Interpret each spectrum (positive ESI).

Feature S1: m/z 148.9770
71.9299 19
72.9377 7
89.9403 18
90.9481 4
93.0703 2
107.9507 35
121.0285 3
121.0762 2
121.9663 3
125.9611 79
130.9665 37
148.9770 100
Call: Likely inorganic or metal-containing ion. Retention 265 s.

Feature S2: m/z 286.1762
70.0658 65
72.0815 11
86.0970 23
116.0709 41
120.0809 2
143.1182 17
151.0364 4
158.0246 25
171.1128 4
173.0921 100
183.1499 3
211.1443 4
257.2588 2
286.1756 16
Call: [M+H]+ of C13H23N3O4; a weak lead is Ile-Pro-Gly, CCC(C)C(N)C(=O)N1CCCC1C(=O)NCC(=O)O or something close to it. Retention 265 s.
Ranked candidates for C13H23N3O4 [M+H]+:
Leu-Pro-Gly, CC(C)CC(N)C(=O)N1CCCC1C(=O)NCC(=O)O, p=0.30
Ile-Pro-Gly, CCC(C)C(N)C(=O)N1CCCC1C(=O)NCC(=O)O, p=0.10
not listed, p=0.60
Peak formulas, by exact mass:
286.1756 precursor
211.1443 C11H19N2O2+ (C2H5NO2 lost)
173.0921 C7H13N2O3+
171.1128 C8H15N2O2+
143.1182 C7H15N2O+
116.0709 C5H10NO2+
86.0970 C5H12N+
72.0815 C4H10N+
70.0658 C4H8N+

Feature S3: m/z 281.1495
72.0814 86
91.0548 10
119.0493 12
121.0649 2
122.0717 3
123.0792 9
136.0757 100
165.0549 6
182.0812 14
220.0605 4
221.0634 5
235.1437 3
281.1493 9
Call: [M+H]+ of C14H20N2O4; a weak lead is Val-Tyr, CC(C)C(N)C(=O)NC(Cc1ccc(O)cc1)C(=O)O or something close to it. Retention 266 s.
Ranked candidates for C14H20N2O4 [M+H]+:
Val-Tyr, CC(C)C(N)C(=O)NC(Cc1ccc(O)cc1)C(=O)O, p=0.22
Tyrosyl-Valine, CC(C)C(NC(=O)C(N)Cc1ccc(O)cc1)C(=O)O, p=0.05
not listed, p=0.73
Peak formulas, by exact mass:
281.1493 precursor
182.0812 C9H12NO3+ (C5H9NO lost)
165.0549 C9H9O3+
136.0757 C8H10NO+
119.0493 C8H7O+
91.0548 C7H7+
72.0814 C4H10N+

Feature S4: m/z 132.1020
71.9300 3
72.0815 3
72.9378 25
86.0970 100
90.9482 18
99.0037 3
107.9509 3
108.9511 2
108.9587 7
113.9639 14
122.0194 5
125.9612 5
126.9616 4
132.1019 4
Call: [M+H]+ of C6H13NO2; a weak lead is Leucine, CC(C)CC(N)C(=O)O or something close to it. Retention 266 s.
Ranked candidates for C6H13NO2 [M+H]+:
Leucine, CC(C)CC(N)C(=O)O, p=0.67
Isoleucine, CCC(C)C(N)C(=O)O, p=0.06
not listed, p=0.27
Peak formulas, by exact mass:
132.1019 precursor
86.0970 C5H12N+ (CH2O2 lost)

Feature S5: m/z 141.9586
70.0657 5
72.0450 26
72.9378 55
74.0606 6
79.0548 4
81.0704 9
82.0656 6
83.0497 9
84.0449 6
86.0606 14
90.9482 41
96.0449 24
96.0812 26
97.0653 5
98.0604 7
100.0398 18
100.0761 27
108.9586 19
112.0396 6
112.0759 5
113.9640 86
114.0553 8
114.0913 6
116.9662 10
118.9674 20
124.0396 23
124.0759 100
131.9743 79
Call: Likely iron adduct ion: FeC3H4NO2+. Retention 271 s.

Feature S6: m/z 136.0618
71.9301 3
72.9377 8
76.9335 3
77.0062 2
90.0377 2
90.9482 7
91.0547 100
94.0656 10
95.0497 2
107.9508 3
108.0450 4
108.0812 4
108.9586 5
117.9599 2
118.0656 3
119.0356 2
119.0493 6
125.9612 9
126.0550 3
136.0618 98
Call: Composition C5H6N5+; not identified further. Retention 271 s.

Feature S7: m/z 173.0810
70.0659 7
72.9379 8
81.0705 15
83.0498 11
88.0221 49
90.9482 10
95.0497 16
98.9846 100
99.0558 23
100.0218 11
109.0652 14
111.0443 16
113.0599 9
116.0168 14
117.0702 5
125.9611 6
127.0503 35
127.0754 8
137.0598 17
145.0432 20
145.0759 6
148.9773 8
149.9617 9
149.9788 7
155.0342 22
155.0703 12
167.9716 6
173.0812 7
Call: Composition C8H13O4+; not identified further. A better scan would help confirm this. Much of the strong signal is not assigned to this ion. Retention 272 s.

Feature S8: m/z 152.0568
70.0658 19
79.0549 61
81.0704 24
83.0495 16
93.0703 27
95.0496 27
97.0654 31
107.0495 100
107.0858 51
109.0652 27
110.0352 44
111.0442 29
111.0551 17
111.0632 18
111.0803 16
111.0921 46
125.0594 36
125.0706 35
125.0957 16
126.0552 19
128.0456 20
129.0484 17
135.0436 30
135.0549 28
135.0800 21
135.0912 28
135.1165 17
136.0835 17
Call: Ion formula probably C5H6N5O+. Possibly formed in the source. Much of the strong signal is not assigned to this ion. Retention 272 s.

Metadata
Source: Streptomyces scabies
Mass spectrometer: Q Exactive
Medium: MYM
Extract: methanol
Genotype: wild type
Project: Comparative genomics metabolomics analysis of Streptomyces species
